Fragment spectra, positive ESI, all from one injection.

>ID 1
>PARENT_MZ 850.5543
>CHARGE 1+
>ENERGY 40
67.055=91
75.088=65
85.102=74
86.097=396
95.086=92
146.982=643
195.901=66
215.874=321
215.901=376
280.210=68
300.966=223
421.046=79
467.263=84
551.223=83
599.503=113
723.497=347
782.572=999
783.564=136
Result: Fragments with one fitting formula: 95.086 C7H11+, 86.097 C5H12N+, 67.055 C5H7+. Commonly read as 86.097 (leucine or isoleucine immonium), though other structures fit. Formula: undetermined. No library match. RT = 492 s

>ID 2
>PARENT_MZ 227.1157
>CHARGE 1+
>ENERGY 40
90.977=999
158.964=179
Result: Composition C12H16N2NaO+; not identified further. This ion alone may not settle the call. Much of the strong signal is not assigned to this ion. The spectrum may be mixed. RT = 490 s

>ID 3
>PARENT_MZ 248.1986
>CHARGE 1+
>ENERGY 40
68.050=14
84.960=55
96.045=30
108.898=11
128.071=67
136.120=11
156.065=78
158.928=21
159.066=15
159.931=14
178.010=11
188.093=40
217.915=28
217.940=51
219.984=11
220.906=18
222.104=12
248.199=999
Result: Composition C14H27NNaO+; not identified further. This ion alone may not settle the call. RT = 492 s

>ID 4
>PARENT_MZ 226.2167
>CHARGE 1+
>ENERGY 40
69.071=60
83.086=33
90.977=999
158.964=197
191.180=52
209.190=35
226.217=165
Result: Composition C14H28NO+; not identified further. Much of the strong signal is not assigned to this ion. The spectrum may be mixed. RT = 492 s

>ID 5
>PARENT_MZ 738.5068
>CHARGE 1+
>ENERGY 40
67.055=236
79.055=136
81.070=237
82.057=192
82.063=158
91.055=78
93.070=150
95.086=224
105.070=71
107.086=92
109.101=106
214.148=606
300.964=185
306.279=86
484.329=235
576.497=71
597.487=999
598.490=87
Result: Composition C41H73NO8P+; not identified further. The spectrum may be mixed. RT = 494 s

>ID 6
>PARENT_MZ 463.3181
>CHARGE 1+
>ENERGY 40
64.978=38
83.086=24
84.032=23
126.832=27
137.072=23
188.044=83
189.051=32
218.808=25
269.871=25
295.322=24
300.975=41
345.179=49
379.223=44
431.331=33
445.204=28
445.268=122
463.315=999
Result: Fragments with one fitting formula: 137.072 C7H9N2O+, 83.086 C6H11+. Formula: undetermined. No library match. The spectrum may be mixed. RT = 493 s

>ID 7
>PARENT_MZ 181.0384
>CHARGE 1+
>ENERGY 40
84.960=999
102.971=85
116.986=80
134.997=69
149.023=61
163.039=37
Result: Reads as inorganic or metal-containing ion. (p = 0.80). RT = 494 s

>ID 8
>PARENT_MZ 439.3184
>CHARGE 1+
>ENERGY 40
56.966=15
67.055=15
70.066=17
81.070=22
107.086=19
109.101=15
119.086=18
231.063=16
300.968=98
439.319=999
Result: Fragments with one fitting formula: 119.086 C9H11+, 109.101 C8H13+, 107.086 C8H11+, 81.070 C6H9+, 70.066 C4H8N+, 67.055 C5H7+. Commonly read as 70.066 (proline immonium), though other structures fit. Formula: undetermined. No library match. RT = 492 s

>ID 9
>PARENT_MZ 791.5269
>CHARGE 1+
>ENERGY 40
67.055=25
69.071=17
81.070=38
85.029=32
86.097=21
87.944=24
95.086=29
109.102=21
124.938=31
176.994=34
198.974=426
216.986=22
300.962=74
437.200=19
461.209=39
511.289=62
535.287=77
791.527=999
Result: Fragments with one fitting formula: 109.102 C8H13+, 95.086 C7H11+, 85.029 C4H5O2+, 81.070 C6H9+, 67.055 C5H7+. Formula: undetermined. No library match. RT = 493 s

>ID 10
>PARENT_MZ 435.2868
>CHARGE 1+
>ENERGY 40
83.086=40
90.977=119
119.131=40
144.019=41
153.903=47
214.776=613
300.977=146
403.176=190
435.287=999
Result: Tentative composition C27H40NaO3+. This ion alone may not settle the call. Much of the strong signal is not assigned to this ion. RT = 493 s

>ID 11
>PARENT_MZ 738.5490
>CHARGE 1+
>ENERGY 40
55.055=9 = C4H7+
67.055=24 = C5H7+
69.070=7 = C5H9+
79.055=13 = C6H7+
81.071=28 = C6H9+
82.057=28
82.063=22 = C3H9NNa+
93.070=22 = C7H9+
95.086=22 = C7H11+
107.086=10 = C8H11+
215.780=39
215.804=12
300.944=10
300.981=10
484.326=32 = C24H47NNaO7+
597.487=94
598.491=16
738.549=999 = C40H77NNaO9+ precursor
Result: A weak lead: HexCer 34:1;O3, C40H77NO9, [M+Na]+. (p = 0.55). RT = 490 s

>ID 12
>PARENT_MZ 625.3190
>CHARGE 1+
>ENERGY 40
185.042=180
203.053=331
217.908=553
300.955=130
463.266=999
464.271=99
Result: Composition C30H50NaO12+; not identified further. A better scan would help confirm this. RT = 490 s

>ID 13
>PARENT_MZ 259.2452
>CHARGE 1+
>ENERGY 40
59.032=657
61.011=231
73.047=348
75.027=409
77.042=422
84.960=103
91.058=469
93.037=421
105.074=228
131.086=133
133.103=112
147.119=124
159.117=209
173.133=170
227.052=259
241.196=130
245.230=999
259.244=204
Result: Formula: undetermined. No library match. RT = 493 s

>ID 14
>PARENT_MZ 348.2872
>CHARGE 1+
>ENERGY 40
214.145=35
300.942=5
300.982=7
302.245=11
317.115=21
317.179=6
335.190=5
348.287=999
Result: Tentative composition C20H39NNaO2+. RT = 491 s

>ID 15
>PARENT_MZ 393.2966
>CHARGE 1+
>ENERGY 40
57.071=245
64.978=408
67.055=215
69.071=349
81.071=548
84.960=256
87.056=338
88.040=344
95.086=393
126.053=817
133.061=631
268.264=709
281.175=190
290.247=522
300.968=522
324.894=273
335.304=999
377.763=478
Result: Fragments with one fitting formula: 95.086 C7H11+, 88.040 C3H6NO2+, 87.056 C3H7N2O+, 81.071 C6H9+, 69.071 C5H9+, 67.055 C5H7+, 57.071 C4H9+. Formula: undetermined. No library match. RT = 493 s

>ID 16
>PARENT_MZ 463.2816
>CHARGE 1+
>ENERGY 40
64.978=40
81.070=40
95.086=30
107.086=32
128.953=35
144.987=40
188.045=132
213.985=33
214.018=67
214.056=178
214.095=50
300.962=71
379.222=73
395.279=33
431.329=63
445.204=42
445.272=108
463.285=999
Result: Losses from the precursor: H2O to 445.272. Fragments with one fitting formula: 107.086 C8H11+, 95.086 C7H11+, 81.070 C6H9+. Formula: undetermined. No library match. The spectrum may be mixed. RT = 493 s

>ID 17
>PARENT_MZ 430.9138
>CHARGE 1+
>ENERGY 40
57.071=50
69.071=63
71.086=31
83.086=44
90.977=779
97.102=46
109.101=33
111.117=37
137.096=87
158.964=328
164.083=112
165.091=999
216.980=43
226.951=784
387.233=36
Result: Reads as salt cluster ion (C6O6F9Na4+). (p = 0.85) The spectrum may be mixed. RT = 493 s

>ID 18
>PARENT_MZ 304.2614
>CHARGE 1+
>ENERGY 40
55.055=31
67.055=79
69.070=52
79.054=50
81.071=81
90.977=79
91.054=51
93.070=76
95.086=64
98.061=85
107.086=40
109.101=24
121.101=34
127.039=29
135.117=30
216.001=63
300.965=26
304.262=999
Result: Fragments with one fitting formula: 121.101 C9H13+, 98.061 C5H8NO+, 95.086 C7H11+, 93.070 C7H9+, 91.054 C7H7+, 81.071 C6H9+, 79.054 C6H7+, 69.070 C5H9+, 67.055 C5H7+, 55.055 C4H7+. Commonly read as 91.054 (benzyl or tropylium), though other structures fit. Formula: undetermined. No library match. RT = 491 s

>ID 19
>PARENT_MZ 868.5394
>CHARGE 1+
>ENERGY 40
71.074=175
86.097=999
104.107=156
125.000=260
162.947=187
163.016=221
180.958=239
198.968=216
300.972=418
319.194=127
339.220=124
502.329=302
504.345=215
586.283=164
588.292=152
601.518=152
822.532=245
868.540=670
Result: Fragments with one fitting formula: 104.107 C5H14NO+, 86.097 C5H12N+. Commonly read as 104.107 (choline), 86.097 (leucine or isoleucine immonium), though other structures fit. Formula: undetermined. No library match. RT = 494 s

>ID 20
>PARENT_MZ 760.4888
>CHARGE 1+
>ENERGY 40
60.082=40 = C3H10N+
86.097=207 = C5H12N+
125.000=171
164.008=32
184.073=999
Result: Tentative composition C41H72NNaO8P+. Likely class: Glycerophospholipids. A better scan would help confirm this. (p = 0.85) The spectrum may be mixed. RT = 493 s

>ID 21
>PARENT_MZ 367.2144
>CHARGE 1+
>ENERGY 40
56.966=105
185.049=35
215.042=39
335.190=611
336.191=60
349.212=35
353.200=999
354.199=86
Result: Losses from the precursor: CH4O to 335.190. Candidate ion formulas, none certain: C17H35O6S+, score 0.43. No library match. RT = 490 s

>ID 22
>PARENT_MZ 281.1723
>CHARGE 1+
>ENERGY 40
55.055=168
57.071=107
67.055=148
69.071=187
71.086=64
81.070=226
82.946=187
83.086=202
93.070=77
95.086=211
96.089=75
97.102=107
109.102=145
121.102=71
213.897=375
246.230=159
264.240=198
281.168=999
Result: Fragments with one fitting formula: 109.102 C8H13+, 97.102 C7H13+, 95.086 C7H11+, 83.086 C6H11+, 81.070 C6H9+, 71.086 C5H11+, 69.071 C5H9+, 67.055 C5H7+, 57.071 C4H9+. Formula: undetermined. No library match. The spectrum may be mixed. RT = 493 s

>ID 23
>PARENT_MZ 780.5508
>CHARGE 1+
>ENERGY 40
55.055=64 = C4H7+
57.071=136 = C4H9+
67.055=192 = C5H7+
71.073=105
71.086=91 = C5H11+
81.070=179 = C6H9+
86.097=639 = C5H12N+
95.086=180 = C7H11+
109.101=67 = C8H13+
125.000=64
146.982=999 = C2H5NaO4P+
184.073=222
300.974=105
575.501=80 = C35H68NaO4+
597.484=493
721.477=502
722.478=77
780.550=567 = C42H80NNaO8P+ precursor
Result: C42H80NNaO8P+; most likely C42H80NO8P as [M+Na]+. No structure assigned. Likely class: Glycerophospholipids. (p = 0.90). RT = 492 s

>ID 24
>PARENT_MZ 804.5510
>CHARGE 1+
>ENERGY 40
67.055=321 = C5H7+
69.071=104 = C5H9+
71.073=83
81.070=250 = C6H9+
86.097=661 = C5H12N+
93.070=118 = C7H9+
95.086=211 = C7H11+
109.102=97 = C8H13+
146.982=999 = C2H5NaO4P+
216.818=674
300.969=168
362.766=92
448.759=82
602.938=84
621.486=512
622.494=110 = C35H70NNaO4P+
745.482=505 = C41H71NaO8P+
804.556=760 = C44H80NNaO8P+ precursor
Result: A weak lead: PC 36:4, C44H80NO8P, [M+Na]+. (p = 0.57). RT = 494 s

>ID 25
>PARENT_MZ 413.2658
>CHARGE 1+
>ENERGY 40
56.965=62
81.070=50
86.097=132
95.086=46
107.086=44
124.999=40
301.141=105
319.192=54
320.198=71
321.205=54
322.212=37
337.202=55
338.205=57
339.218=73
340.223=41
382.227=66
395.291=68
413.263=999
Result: Fragments with one fitting formula: 107.086 C8H11+, 95.086 C7H11+, 86.097 C5H12N+, 81.070 C6H9+. Commonly read as 86.097 (leucine or isoleucine immonium), though other structures fit. Formula: undetermined. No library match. The spectrum may be mixed. RT = 491 s

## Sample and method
Organism or sample type: Triticum aestivum
MS platform: Thermo Q Exactive HF-X Orbitrap
Sample metadata: strain: Zhoumai 22; material: grain; extract: 80% methanol; method: positive polarity, C18; chromatography: Reversed phase; Thermo Hypersil GOLD C18 (100 x 2.1mm, 1.9um); cultivar: ZM22
Project: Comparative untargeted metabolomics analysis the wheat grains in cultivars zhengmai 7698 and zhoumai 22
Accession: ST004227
